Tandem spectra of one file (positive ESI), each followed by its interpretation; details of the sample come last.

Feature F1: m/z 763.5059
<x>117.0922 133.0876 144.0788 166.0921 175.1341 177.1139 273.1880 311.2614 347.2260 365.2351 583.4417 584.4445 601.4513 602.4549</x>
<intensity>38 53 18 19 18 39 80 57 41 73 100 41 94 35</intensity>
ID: Losses from the precursor: C6H10O5 to 601.4513, C6H12O6 to 583.4417. No formula scored well. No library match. RT 21.9 min.

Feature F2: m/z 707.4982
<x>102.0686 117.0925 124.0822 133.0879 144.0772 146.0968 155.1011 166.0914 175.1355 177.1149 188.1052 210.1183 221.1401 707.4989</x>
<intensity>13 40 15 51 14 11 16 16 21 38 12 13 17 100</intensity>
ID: No formula scored well. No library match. RT 22.2 min.

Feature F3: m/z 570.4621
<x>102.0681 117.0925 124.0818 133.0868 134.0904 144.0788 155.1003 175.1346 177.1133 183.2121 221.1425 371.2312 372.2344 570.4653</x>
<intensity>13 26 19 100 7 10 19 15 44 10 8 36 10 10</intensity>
<ion>"" "C6H13O2+" "" "" "" "" "" "C9H19O3+" "" "C13H27+" "" "C16H35O9+ loss of C13H29N" "" "C29H64NO9+ precursor"</ion>
ID: C29H64NO9+; most likely C29H60O9 as [M+NH4]+. No structure assigned. Class: Organooxygen compounds. Confidence 0.84. RT 22.3 min.
Ranked candidates for C29H60O9 [M+NH4]+: CCCCCCCCCCCC(C)OCCOCCOCCOCCOCCOCCOCCOCCO, p=0.27; CCCCCCCCCCCCCOCCOCCOCCOCCOCCOCCOCCOCCO, p=0.18; something else, p=0.55

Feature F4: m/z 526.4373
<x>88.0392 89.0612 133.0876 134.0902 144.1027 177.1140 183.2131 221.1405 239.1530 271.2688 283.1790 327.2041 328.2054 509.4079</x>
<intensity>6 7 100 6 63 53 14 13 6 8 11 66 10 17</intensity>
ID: Losses from the precursor: NH3 to 509.4079. Low-mass fragments fit 89.0612 C4H9O2+, 88.0392 C3H6NO2+. No formula scored well. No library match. RT 22.4 min.

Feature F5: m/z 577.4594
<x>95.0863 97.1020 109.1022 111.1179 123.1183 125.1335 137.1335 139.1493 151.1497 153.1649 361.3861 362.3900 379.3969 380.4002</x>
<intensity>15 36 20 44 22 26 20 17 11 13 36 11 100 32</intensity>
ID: Low-mass fragments fit 153.1649 C11H21+, 151.1497 C11H19+, 139.1493 C10H19+, 125.1335 C9H17+, 123.1183 C9H15+, 111.1179 C8H15+, 97.1020 C7H13+. No formula scored well. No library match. RT 23.0 min.

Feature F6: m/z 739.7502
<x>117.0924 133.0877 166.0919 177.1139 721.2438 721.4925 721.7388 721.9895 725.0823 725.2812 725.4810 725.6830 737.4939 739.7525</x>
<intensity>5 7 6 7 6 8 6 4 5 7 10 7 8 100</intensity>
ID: Losses from the precursor: H2O to 721.7388. No formula scored well. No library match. RT 29.1 min.

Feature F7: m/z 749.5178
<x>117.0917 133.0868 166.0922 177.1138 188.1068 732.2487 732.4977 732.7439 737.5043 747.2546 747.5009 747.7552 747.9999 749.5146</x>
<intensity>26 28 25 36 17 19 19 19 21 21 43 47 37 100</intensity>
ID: Losses from the precursor: NH3 to 732.4977. No formula scored well. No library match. RT 29.2 min.

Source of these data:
Source: Nostoc calcicola
Instrument: impact
Fraction: BB4
Study: Fractionation of strain 142 and 5
